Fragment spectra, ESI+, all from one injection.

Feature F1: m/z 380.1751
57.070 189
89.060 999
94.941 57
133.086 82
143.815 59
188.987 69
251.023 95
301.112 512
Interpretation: Low-mass fragments fit 133.086 C6H13O3+, 89.060 C4H9O2+, 57.070 C4H9+. RT 20.3 min.

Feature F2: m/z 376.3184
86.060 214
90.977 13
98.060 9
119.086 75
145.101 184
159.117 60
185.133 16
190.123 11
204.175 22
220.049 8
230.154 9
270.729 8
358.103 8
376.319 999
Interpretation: Low-mass fragments fit 159.117 C12H15+, 145.101 C11H13+, 119.086 C9H11+, 86.060 C4H8NO+. RT 20.5 min.

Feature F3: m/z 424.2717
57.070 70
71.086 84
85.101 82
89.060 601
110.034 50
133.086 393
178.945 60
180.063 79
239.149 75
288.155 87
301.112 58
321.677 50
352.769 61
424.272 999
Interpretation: Low-mass fragments fit 133.086 C6H13O3+, 89.060 C4H9O2+, 85.101 C6H13+, 71.086 C5H11+, 57.070 C4H9+. RT 20.6 min.

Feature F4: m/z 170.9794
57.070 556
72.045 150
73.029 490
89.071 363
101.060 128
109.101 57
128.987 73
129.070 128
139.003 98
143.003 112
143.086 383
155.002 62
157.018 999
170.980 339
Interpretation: No confident match or formula. RT 20.6 min.

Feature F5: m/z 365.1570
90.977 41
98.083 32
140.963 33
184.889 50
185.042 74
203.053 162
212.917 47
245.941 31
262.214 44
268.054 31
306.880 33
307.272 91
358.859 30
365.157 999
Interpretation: Best ion formula, uncertain: C17H26NaO7+. RT 21.2 min.

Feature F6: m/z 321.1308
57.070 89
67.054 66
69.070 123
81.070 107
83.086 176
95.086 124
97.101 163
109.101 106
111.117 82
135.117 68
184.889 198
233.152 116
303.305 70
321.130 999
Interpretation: Low-mass fragments fit 135.117 C10H15+, 111.117 C8H15+, 109.101 C8H13+, 97.101 C7H13+, 95.086 C7H11+, 83.086 C6H11+, 81.070 C6H9+, 69.070 C5H9+, 67.054 C5H7+, 57.070 C4H9+. RT 21.4 min.

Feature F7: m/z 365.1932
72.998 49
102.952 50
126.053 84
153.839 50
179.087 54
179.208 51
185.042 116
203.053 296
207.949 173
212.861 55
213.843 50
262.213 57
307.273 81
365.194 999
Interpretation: Best ion formula, uncertain: C18H30NaO6+. This scan alone may not settle the call. RT 21.8 min.

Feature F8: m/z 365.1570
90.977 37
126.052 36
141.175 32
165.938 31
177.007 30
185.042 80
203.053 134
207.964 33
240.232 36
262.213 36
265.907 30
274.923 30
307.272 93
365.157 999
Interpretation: Ion formula C17H26NaO7+; adduct and structure open. This scan alone may not settle the call. RT 22.1 min.

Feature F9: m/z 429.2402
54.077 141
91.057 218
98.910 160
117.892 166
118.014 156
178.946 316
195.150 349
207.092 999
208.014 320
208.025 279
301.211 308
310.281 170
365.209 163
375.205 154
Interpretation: Best ion formula, uncertain: C25H29N6O+. RT 22.3 min.

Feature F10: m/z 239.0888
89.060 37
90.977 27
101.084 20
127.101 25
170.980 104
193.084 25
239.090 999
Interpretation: Losses from the precursor: CH2O2 to 193.084. Low-mass fragments fit 89.060 C4H9O2+. RT 22.6 min.

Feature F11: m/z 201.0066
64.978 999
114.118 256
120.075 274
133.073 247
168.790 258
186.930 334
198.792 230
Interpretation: Reads as inorganic or metal-containing ion. (p = 0.65). RT 22.7 min.

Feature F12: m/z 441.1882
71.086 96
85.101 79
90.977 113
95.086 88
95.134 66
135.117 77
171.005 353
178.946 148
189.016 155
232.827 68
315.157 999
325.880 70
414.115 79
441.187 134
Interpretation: Low-mass fragments fit 135.117 C10H15+, 95.086 C7H11+, 85.101 C6H13+, 71.086 C5H11+. Tentative formulas, best first: C18H34O10P+ 0.44; C23H30NaO7+ 0.21. RT 22.9 min.

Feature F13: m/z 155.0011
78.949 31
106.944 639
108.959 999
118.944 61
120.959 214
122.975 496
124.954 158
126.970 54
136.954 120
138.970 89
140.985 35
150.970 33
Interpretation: Losses from the precursor: CH4O to 122.975, C2H6O to 108.959. RT 23.0 min.

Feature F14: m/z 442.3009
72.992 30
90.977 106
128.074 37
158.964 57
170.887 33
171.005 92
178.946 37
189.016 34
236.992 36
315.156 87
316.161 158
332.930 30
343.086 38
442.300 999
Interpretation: Best ion formula, uncertain: C26H42NaO4+. What was isolated is the M+1 isotope of that ion. RT 23.1 min.

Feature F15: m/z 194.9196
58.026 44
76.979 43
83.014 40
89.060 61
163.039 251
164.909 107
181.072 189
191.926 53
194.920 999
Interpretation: Losses from the precursor: CH2O to 164.909. RT 23.5 min.

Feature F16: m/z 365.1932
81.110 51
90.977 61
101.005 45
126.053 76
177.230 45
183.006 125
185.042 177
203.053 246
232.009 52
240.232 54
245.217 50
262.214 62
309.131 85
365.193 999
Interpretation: Best ion formula, uncertain: C18H30NaO6+. This scan alone may not settle the call. RT 23.7 min.

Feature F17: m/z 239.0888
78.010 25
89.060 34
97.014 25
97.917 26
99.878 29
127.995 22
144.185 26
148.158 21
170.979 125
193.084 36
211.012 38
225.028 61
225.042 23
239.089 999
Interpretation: Losses from the precursor: CH2O2 to 193.084. Low-mass fragments fit 89.060 C4H9O2+. RT 24.0 min.

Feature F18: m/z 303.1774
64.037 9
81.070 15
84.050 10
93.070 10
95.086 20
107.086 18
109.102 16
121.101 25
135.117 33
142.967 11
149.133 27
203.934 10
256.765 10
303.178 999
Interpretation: Low-mass fragments fit 149.133 C11H17+, 135.117 C10H15+, 121.101 C9H13+, 109.102 C8H13+, 107.086 C8H11+, 95.086 C7H11+, 93.070 C7H9+, 81.070 C6H9+. Tentative formulas, best first: C19H27OS+ 0.12. RT 24.1 min.

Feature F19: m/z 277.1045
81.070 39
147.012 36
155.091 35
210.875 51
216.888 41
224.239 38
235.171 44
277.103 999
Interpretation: Best ion formula, uncertain: C13H18NaO5+. This scan alone may not settle the call. RT 24.1 min.

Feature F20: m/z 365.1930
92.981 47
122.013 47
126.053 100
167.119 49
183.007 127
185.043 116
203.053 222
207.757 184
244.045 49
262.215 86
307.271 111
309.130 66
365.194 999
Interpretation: Best ion formula, uncertain: C18H30NaO6+. This scan alone may not settle the call. RT 24.1 min.

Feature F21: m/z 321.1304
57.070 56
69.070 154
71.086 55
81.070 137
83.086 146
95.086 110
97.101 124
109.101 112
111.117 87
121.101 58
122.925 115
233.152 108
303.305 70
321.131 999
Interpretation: Low-mass fragments fit 121.101 C9H13+, 111.117 C8H15+, 109.101 C8H13+, 97.101 C7H13+, 95.086 C7H11+, 83.086 C6H11+, 81.070 C6H9+, 71.086 C5H11+, 69.070 C5H9+, 57.070 C4H9+. Tentative formulas, best first: C21H21OS+ 0.12. RT 24.9 min.

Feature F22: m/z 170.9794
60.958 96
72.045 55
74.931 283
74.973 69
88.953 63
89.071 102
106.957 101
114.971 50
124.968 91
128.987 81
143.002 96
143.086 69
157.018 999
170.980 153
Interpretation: Probably not a sample metabolite as such: chromium adduct ion, CrC2H7N4S+. (p = 0.63). RT 25.0 min.

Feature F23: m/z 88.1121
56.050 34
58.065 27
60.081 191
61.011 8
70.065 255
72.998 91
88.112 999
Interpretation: Likely formula C5H13N ([M+H]+, ion C5H14N+). RT 25.2 min.

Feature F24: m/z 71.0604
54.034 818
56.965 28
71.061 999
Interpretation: [M+H]+ of C3H6N2; a weak lead is Aminopropionitrile, N#CCCN or something close to it. (p = 0.51). RT 26.3 min.
Chance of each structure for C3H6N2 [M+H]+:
- Aminopropionitrile, N#CCCN 0.47
- not listed 0.53
Assigned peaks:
- 71.061 C3H7N2+ precursor
- 54.034 C3H4N+

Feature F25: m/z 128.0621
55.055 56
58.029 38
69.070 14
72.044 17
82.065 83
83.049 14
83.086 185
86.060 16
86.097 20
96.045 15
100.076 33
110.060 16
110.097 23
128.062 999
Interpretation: No confident match or formula. RT 26.4 min.

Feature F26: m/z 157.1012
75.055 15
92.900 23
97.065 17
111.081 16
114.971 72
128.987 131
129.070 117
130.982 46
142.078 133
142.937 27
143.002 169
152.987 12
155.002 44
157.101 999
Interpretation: Best ion formula, uncertain: C12H13+. Possibly formed in the source. RT 26.7 min.

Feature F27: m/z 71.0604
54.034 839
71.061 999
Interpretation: [M+H]+ of C3H6N2; a weak lead is Aminopropionitrile, N#CCCN or something close to it. (p = 0.51). RT 26.7 min.
Chance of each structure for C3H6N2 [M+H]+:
- Aminopropionitrile, N#CCCN 0.47
- not listed 0.53
Assigned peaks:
- 71.061 C3H7N2+ precursor
- 54.034 C3H4N+

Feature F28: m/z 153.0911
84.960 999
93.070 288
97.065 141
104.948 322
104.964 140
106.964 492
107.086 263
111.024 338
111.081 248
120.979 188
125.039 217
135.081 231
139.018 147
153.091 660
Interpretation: Likely formula C9H12O2 ([M+H]+, ion C9H13O2+). Some main peaks are unassigned, so the spectrum may be mixed. RT 26.8 min.

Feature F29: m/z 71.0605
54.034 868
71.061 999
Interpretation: [M+H]+ of C3H6N2; a weak lead is Aminopropionitrile, N#CCCN or something close to it. (p = 0.51). RT 27.0 min.
Chance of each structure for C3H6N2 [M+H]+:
- Aminopropionitrile, N#CCCN 0.47
- not listed 0.53
Assigned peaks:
- 71.061 C3H7N2+ precursor
- 54.034 C3H4N+

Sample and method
Instrument: Q Exactive HF
Study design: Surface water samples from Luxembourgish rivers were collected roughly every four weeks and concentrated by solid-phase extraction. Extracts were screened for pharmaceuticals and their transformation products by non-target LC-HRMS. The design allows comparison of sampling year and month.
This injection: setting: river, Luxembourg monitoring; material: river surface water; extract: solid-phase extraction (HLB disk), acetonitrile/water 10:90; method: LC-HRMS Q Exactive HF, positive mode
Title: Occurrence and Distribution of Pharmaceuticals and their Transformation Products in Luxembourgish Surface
